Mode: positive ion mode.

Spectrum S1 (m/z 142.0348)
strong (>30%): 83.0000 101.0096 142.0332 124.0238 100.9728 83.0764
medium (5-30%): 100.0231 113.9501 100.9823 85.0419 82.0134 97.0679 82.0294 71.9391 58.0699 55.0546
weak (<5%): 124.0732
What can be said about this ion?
Mass differences fit H2O to 124.0238, C2H4O2 to 82.0134. RT = 18.5 min

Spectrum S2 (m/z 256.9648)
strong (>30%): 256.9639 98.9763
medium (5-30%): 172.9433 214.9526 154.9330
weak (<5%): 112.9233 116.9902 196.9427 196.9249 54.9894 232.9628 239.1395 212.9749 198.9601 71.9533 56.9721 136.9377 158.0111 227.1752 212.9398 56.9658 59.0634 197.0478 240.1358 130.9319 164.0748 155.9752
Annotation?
Likely inorganic or metal-containing ion. RT = 19.3 min

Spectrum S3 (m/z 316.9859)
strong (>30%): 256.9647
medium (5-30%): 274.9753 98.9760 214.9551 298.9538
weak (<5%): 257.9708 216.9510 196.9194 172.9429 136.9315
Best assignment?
Likely inorganic or metal-containing ion. RT = 19.3 min

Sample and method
Run type: standard
Material: lipid standards
Method: positive mode
Title: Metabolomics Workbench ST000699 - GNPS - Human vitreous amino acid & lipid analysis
Tags: Metabolomics Workbench, ST000699, MS analysis
MassIVE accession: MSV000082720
